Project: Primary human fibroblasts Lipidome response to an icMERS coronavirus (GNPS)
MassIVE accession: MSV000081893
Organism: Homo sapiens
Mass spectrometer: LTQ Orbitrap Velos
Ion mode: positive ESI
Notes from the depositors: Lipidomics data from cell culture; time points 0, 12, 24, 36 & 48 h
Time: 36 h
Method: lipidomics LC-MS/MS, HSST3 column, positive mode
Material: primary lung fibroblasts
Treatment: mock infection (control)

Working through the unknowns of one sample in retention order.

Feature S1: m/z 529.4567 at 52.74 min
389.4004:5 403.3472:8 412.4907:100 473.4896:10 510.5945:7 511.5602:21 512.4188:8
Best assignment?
Best ion formula, uncertain: C30H61N2O5+. This ion alone may not settle the call. Some main peaks are unassigned, so the spectrum may be mixed.

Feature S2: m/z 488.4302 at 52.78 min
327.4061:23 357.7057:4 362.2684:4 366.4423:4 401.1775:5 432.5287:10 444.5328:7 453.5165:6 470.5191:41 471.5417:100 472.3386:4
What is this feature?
Best ion formula, uncertain: C28H58NO5+. A better scan would help confirm this. Some main peaks are unassigned, so the spectrum may be mixed.

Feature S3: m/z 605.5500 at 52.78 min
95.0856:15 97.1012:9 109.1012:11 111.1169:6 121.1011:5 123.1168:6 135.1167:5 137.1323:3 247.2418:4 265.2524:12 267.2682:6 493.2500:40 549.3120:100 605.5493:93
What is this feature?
Best ion formula, uncertain: C39H73O4+.

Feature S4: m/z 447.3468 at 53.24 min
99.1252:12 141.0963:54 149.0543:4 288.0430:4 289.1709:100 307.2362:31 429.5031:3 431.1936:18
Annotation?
Best ion formula, uncertain: C28H47O4+. A better scan would help confirm this. Some main peaks are unassigned, so the spectrum may be mixed.

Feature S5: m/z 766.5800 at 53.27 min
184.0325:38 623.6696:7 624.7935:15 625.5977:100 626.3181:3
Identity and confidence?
Best ion formula, uncertain: C44H81NO7P+. A better scan would help confirm this.

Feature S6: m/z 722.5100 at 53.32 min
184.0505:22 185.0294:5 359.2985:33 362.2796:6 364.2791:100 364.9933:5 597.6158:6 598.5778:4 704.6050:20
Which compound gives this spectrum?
Composition C41H73NO7P+; not identified further. A better scan would help confirm this.

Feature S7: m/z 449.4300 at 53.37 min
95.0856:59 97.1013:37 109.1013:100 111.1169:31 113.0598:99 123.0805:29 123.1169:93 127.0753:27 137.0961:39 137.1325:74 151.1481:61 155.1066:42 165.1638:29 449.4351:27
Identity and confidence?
Small ions: 165.1638 C12H21+, 151.1481 C11H19+, 137.1325 C10H17+, 123.1169 C9H15+, 111.1169 C8H15+, 109.1013 C8H13+, 97.1013 C7H13+, 95.0856 C7H11+. No formula scored well. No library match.

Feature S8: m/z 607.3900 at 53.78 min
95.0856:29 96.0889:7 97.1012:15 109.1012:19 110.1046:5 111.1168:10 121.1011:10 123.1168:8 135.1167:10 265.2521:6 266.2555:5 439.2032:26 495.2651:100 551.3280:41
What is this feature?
Likely formula C38H55O4P ([M+H]+, ion C38H56O4P+). Confidence 0.81.
Fragment ions: 551.3280 = C34H48O4P+ loss of C4H8; 495.2651 = C30H40O4P+ loss of C8H16; 439.2032 = C26H32O4P+ loss of C12H24; 265.2521 = C18H33O+; 135.1167 = C10H15+; 123.1168 = C9H15+; 121.1011 = C9H13+; 111.1168 = C8H15+; 109.1012 = C8H13+; 97.1012 = C7H13+; 95.0856 = C7H11+
Structure candidates for C38H55O4P [M+H]+, most likely first: CC(C)(C)c1ccc(OP(=O)(Oc2ccc(C(C)(C)C)cc2C(C)(C)C)Oc2ccc(C(C)(C)C)cc2C(C)(C)C)cc1 (in silico), p=0.15; (2-tert-butylphenyl) bis(2,4-ditert-butylphenyl) phosphate, CC(C)(C)c1ccc(OP(=O)(Oc2ccccc2C(C)(C)C)Oc2ccc(C(C)(C)C)cc2C(C)(C)C)c(C(C)(C)C)c1, p=0.06; none of these, p=0.79

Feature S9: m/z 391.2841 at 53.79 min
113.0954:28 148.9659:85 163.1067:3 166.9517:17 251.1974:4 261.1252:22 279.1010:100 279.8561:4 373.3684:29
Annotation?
Best ion formula, uncertain: C24H39O4+.

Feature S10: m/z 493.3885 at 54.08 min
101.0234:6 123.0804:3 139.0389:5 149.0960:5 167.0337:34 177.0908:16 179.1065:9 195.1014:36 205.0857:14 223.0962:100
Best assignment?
Best ion formula, uncertain: C30H53O5+. Confidence 0.84.
Fragment ions: 223.0962 = C12H15O4+; 205.0857 = C12H13O3+; 195.1014 = C11H15O3+; 179.1065 = C11H15O2+; 177.0908 = C11H13O2+; 167.0337 = C8H7O4+; 149.0960 = C10H13O+; 139.0389 = C7H7O3+; 101.0234 = C4H5O3+

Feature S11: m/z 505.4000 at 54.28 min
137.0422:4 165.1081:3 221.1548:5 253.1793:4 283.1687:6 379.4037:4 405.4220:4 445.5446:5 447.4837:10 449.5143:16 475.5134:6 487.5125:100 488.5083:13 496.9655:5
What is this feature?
Best ion formula, uncertain: C30H53N2O4+. A better scan would help confirm this.

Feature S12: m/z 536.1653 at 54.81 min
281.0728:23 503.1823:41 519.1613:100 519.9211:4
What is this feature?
Likely siloxane background ion. A better scan would help confirm this. Confidence 0.93.

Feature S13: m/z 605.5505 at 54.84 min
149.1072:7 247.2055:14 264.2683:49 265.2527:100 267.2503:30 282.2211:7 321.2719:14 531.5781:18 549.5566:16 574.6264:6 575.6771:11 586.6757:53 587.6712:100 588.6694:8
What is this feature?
Best ion formula, uncertain: C39H73O4+.

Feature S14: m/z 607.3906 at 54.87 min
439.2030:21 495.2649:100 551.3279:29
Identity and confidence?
Likely formula C38H55O4P ([M+H]+, ion C38H56O4P+). Likely class: Organic phosphoric acids and derivatives. Confidence 0.87.
Fragment ions: 551.3279 = C34H48O4P+ loss of C4H8; 495.2649 = C30H40O4P+ loss of C8H16; 439.2030 = C26H32O4P+ loss of C12H24
Structure candidates for C38H55O4P [M+H]+, most likely first: CC(C)(C)c1ccc(OP(=O)(Oc2ccc(C(C)(C)C)cc2C(C)(C)C)Oc2ccc(C(C)(C)C)cc2C(C)(C)C)cc1 (in silico), p=0.16; (2-tert-butylphenyl) bis(2,4-ditert-butylphenyl) phosphate, CC(C)(C)c1ccc(OP(=O)(Oc2ccccc2C(C)(C)C)Oc2ccc(C(C)(C)C)cc2C(C)(C)C)c(C(C)(C)C)c1, p=0.04; none of these, p=0.80

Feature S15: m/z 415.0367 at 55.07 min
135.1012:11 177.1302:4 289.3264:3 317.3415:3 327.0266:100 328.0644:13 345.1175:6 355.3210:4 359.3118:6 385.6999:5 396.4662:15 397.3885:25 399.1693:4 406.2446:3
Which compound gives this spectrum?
Likely inorganic or metal-containing ion. A better scan would help confirm this. Confidence 0.78.

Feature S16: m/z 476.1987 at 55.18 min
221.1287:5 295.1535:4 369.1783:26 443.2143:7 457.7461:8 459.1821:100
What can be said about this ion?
Likely siloxane background ion. A better scan would help confirm this. Confidence 0.93.

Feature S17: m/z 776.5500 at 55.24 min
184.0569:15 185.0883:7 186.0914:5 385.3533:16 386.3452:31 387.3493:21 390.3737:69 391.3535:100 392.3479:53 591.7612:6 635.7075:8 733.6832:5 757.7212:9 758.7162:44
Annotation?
Best ion formula, uncertain: C45H77NO7P+. What was isolated is the M+2 isotope of that ion.

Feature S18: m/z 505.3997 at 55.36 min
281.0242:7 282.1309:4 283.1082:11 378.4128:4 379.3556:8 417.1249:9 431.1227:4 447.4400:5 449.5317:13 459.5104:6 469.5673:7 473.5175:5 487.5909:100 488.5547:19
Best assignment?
Likely siloxane background ion. A better scan would help confirm this. Confidence 0.90.

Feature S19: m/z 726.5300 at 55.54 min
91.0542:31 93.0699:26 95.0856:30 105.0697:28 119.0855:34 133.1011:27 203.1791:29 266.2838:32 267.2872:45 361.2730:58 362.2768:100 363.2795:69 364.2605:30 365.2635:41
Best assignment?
Small ions: 133.1011 C10H13+, 119.0855 C9H11+, 105.0697 C8H9+, 95.0856 C7H11+, 93.0699 C7H9+, 91.0542 C7H7+. Often a marker: 91.0542 (benzyl or tropylium); isomers are possible. No formula scored well. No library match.

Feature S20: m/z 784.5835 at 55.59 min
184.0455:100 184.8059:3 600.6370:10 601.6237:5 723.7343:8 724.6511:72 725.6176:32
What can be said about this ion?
Best ion formula, uncertain: C44H83NO8P+.

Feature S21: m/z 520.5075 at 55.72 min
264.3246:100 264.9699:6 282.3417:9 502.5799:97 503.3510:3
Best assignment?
Composition C34H66NO2+; not identified further. A better scan would help confirm this. Some main peaks are unassigned, so the spectrum may be mixed.

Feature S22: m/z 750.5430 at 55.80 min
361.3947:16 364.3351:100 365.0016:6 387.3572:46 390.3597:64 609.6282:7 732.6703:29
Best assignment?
Composition C43H77NO7P+; not identified further. Likely class: Glycerophospholipids. A better scan would help confirm this. Confidence 0.98.
Fragment ions: 390.3597 = C22H48NO4+

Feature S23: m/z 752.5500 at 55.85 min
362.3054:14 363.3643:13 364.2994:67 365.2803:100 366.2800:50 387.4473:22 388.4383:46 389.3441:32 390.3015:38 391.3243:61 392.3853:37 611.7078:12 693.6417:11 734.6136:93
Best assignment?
Best ion formula, uncertain: C43H77NO7P+. What was isolated is the M+2 isotope of that ion. Confidence 0.79.

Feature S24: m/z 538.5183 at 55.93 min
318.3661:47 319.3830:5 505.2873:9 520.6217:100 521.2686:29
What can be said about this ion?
Best ion formula, uncertain: C34H68NO3+. A better scan would help confirm this. Some main peaks are unassigned, so the spectrum may be mixed.

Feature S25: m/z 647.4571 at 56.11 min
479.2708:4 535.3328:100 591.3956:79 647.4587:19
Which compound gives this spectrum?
[M+H]+ of C42H63O3P; probably Irgafos 168, CC(C)(C)c1ccc(OP(Oc2ccc(C(C)(C)C)cc2C(C)(C)C)Oc2ccc(C(C)(C)C)cc2C(C)(C)C)c(C(C)(C)C)c1 or a near isomer. Confidence 0.72.
Fragment ions: 647.4587 = C42H64O3P+ precursor; 591.3956 = C38H56O3P+ loss of C4H8; 535.3328 = C34H48O3P+ loss of C8H16; 479.2708 = C30H40O3P+ loss of C12H24
Structure candidates for C42H63O3P [M+H]+, most likely first: Irgafos 168, CC(C)(C)c1ccc(OP(Oc2ccc(C(C)(C)C)cc2C(C)(C)C)Oc2ccc(C(C)(C)C)cc2C(C)(C)C)c(C(C)(C)C)c1, p=0.41; none of these, p=0.59

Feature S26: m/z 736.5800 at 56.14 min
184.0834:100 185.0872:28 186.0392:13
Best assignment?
Best ion formula, uncertain: C40H83NO8P+. A better scan would help confirm this. Some main peaks are unassigned, so the spectrum may be mixed.

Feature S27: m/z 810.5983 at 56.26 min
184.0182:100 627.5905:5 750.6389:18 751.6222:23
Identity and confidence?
Best ion formula, uncertain: C46H85NO8P+. A better scan would help confirm this. Some main peaks are unassigned, so the spectrum may be mixed.

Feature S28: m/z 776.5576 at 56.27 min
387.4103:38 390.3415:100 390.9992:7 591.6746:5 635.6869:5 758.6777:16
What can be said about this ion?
Composition C45H79NO7P+; not identified further. Likely class: Glycerophospholipids. A better scan would help confirm this. Confidence 0.96.

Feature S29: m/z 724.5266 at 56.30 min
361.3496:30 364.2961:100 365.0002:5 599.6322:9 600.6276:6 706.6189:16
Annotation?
Probably PE 36:3, C41H76NO8P, as [M+H-H2O]+. A better scan would help confirm this. Confidence 0.75.
Fragment ions: 364.2961 = C19H43NO3P+
